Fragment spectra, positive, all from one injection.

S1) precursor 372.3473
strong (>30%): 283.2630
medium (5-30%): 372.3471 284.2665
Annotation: Best ion formula, uncertain: C22H46NO3+. Collision energy 25.
Peak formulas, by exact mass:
- 283.2630 C18H35O2+ loss of C4H11NO
- 372.3471 C22H46NO3+ (precursor)

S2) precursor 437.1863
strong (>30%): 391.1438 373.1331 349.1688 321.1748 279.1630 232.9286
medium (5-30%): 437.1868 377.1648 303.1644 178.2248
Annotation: Precursor loses C2H6O to 391.1438, C2H4O2 to 377.1648. No confident formula. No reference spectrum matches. Collision energy 25.

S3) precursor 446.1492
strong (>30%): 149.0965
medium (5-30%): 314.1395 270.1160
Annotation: By mass alone: 149.0965 C10H13O+. Ranked ion formulas (unconfirmed): C19H28NO9S+, score 0.30. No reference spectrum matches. Collision energy 25.

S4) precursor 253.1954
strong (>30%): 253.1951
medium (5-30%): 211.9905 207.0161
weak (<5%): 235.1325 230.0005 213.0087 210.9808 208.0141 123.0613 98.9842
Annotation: Best ion formula, uncertain: C19H25+. Possibly formed in the source. Collision energy 10.

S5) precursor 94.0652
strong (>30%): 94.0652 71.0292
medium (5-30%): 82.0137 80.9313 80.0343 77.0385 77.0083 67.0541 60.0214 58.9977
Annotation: Best ion formula, uncertain: C6H8N+. This spectrum alone may not be enough to confirm it. Much of the strong signal is not assigned to this ion. Collision energy 40.

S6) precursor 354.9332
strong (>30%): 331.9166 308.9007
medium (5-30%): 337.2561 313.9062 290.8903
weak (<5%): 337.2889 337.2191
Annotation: Likely inorganic or metal-containing ion. Collision energy 25.

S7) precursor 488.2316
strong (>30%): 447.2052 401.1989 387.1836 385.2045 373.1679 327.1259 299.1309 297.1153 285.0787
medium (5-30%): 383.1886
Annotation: Ranked ion formulas (unconfirmed): C23H38NO8S+, score 0.59. Assuming C23H38NO8S+: fragment formulas: 447.2052 C21H35O8S+, 401.1989 C20H33O6S+, 387.1836 C19H31O6S+, 385.2045 C20H33O5S+, 383.1886 C20H31O5S+, 373.1679 C18H29O6S+, 327.1259 C16H23O5S+, 299.1309 C15H23O4S+, 297.1153 C15H21O4S+, 285.0787 C13H17O5S+. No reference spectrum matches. Collision energy 40.

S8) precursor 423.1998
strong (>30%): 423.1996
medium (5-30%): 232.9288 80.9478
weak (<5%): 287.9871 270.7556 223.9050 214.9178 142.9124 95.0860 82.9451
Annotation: By mass alone: 95.0860 C7H11+. No confident formula. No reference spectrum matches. Collision energy 40.

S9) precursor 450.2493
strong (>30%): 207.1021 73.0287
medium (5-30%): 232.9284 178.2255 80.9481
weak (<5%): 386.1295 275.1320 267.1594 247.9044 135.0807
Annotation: Best ion formula, uncertain: C24H36NO7+. Collision energy 30.
Peak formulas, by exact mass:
- 73.0287 C3H5O2+
- 135.0807 C9H11O+
- 207.1021 C12H15O3+
- 267.1594 C15H23O4+

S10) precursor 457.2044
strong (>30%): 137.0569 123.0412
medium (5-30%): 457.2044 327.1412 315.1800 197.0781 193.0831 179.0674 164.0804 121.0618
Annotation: C20H34NaO10+; most likely C20H34O10 as [M+Na]+. No structure assigned. Collision energy 20.
Peak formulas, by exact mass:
- 121.0618 C6H10NaO+
- 123.0412 C5H8NaO2+
- 137.0569 C6H10NaO2+
- 179.0674 C8H12NaO3+
- 193.0831 C9H14NaO3+
- 197.0781 C8H14NaO4+
- 315.1800 C16H27O6+
- 327.1412 C14H24NaO7+
- 457.2044 C20H34NaO10+ (precursor)

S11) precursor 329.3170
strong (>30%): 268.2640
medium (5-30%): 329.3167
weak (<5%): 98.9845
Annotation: Best ion formula, uncertain: C19H41N2O2+. Collision energy 25.
Peak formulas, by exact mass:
- 268.2640 C17H34NO+ loss of C2H7NO
- 329.3167 C19H41N2O2+ (precursor)

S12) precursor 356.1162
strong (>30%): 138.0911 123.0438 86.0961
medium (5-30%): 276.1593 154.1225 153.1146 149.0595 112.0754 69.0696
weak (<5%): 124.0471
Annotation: Precursor loses SO3 to 276.1593. By mass alone: 154.1225 C9H16NO+, 138.0911 C8H12NO+, 123.0438 C7H7O2+, 112.0754 C6H10NO+, 86.0961 C5H12N+, 69.0696 C5H9+. Ranked ion formulas (unconfirmed): C16H22NO6S+, score 0.19. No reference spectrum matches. Collision energy 50.

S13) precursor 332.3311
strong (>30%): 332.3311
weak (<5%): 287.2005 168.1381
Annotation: Ion formula C23H42N+; adduct and structure open. This scan alone may not settle the call. Collision energy 10.

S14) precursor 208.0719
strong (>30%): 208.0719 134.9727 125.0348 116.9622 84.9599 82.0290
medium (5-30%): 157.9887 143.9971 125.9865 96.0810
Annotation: Best ion formula, uncertain: C9H10N3O3+. Collision energy 20.

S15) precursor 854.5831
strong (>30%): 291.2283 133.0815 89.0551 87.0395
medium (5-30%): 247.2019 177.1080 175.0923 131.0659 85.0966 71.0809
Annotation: Best ion formula, uncertain: C43H84NO15+. This spectrum alone may not be enough to confirm it. Much of the strong signal is not assigned to this ion. Collision energy 25.

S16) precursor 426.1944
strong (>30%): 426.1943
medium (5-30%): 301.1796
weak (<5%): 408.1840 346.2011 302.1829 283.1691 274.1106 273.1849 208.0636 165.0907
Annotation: Best ion formula, uncertain: C21H32NO6S+. Collision energy 10.
Peak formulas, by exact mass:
- 165.0907 C10H13O2+
- 208.0636 C7H14NO4S+
- 273.1849 C18H25O2+
- 274.1106 C12H20NO4S+
- 283.1691 C19H23O2+
- 301.1796 C19H25O3+
- 346.2011 C20H28NO4+ loss of CH4O2S
- 408.1840 C21H30NO5S+ loss of H2O
- 426.1943 C21H32NO6S+ (precursor)

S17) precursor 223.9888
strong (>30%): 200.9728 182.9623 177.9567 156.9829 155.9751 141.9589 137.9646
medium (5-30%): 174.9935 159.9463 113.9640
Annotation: Likely inorganic or metal-containing ion. Collision energy 20.

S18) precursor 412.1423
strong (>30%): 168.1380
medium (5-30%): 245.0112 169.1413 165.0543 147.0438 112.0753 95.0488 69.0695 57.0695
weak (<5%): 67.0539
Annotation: By mass alone: 69.0695 C5H9+, 57.0695 C4H9+. No confident formula. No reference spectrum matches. Collision energy 30.

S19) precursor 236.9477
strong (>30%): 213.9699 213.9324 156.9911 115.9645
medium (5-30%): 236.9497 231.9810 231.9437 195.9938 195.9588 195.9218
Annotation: Likely inorganic or metal-containing ion. Collision energy 10.

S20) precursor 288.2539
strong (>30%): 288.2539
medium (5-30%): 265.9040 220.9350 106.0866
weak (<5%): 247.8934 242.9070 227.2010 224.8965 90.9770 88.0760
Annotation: Best ion formula, uncertain: C16H34NO3+. This spectrum alone may not be enough to confirm it. Collision energy 10.
Peak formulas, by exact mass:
- 88.0760 C4H10NO+
- 106.0866 C4H12NO2+
- 227.2010 C14H27O2+ loss of C2H7NO
- 288.2539 C16H34NO3+ (precursor)

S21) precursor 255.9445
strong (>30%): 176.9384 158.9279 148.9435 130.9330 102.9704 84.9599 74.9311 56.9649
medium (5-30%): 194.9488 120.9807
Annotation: Likely inorganic or metal-containing ion. Collision energy 60.

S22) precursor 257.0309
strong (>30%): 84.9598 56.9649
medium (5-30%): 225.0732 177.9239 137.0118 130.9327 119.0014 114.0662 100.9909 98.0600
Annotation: Likely inorganic or metal-containing ion. This scan alone may not settle the call. Collision energy 60.

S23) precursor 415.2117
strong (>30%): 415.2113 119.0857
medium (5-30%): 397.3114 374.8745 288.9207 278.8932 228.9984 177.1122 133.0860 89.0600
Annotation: Best ion formula, uncertain: C24H31O6+. Collision energy 10.
Peak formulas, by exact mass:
- 119.0857 C9H11+
- 415.2113 C24H31O6+ (precursor)
Ranked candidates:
- 0.19 Schizandrin, COc1cc2c(c(OC)c1OC)-c1c(cc(OC)c(OC)c1OC)CC(C)(O)C(C)C2 as [M+H-H2O]+
- 0.05 Dimethyldibenzylidene sorbitol, Cc1ccc(C2OC3COC(c4ccc(C)c(C)c4)OC3C(C(O)CO)O2)cc1C as [M+H]+
- 0.76 something else

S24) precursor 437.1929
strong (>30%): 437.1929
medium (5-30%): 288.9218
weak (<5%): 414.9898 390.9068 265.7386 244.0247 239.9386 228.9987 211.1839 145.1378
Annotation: Best ion formula, uncertain: C24H30NaO6+. This scan alone may not settle the call. Collision energy 10.

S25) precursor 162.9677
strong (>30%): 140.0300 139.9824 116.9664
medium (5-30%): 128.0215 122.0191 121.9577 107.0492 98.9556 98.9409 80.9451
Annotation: No confident formula. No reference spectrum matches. Collision energy 30.

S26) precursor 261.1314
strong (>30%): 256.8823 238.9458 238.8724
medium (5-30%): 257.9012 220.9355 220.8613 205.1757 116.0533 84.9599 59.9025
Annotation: Ion formula C10H22NaO6+; adduct and structure open. This ion alone may not settle the call. Much of the strong signal is not assigned to this ion. Collision energy 15.

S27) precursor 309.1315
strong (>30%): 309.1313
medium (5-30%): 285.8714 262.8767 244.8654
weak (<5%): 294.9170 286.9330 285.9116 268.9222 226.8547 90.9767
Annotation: No confident formula. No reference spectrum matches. Collision energy 15.

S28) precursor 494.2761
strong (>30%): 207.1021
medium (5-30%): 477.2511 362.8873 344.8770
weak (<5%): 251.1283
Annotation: No confident formula. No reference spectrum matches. Collision energy 15.

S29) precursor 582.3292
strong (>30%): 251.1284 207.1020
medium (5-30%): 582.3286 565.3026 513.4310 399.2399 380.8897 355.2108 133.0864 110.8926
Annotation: Precursor loses NH3 to 565.3026. By mass alone: 133.0864 C6H13O3+. No confident formula. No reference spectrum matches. Collision energy 15.

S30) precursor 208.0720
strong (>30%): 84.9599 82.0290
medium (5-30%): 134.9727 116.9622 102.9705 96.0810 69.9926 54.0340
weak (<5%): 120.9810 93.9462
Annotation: Best ion formula, uncertain: C9H10N3O3+. Collision energy 40.
Peak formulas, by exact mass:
- 54.0340 C3H4N+
- 69.9926 C2NO2+
- 82.0290 C4H4NO+
- 96.0810 C6H10N+

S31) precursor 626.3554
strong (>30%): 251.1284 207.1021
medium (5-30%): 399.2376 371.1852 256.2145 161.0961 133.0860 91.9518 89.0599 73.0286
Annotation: By mass alone: 161.0961 C11H13O+, 133.0860 C6H13O3+, 89.0599 C4H9O2+, 73.0286 C3H5O2+. No confident formula. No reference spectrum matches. Collision energy 25.

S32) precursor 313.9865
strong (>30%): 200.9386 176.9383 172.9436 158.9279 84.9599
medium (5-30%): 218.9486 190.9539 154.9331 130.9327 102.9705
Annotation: Likely inorganic or metal-containing ion. Collision energy 60.

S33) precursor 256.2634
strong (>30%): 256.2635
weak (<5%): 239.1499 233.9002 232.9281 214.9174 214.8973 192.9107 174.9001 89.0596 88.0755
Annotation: Best ion formula, uncertain: C16H34NO+. This spectrum alone may not be enough to confirm it. Collision energy 20.

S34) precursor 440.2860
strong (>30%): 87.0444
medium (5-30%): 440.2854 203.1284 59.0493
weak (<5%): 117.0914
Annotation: Ranked ion formulas (unconfirmed): C20H42NO9+, score 0.68. Top candidate: [M+NH4]+ of C20H38O9. Assuming C20H42NO9+: assigned ions: 203.1284 C10H19O4+, 117.0914 C6H13O2+, 87.0444 C4H7O2+, 59.0493 C3H7O+. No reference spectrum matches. Collision energy 20.

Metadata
Source given for the study: Homo sapiens
Data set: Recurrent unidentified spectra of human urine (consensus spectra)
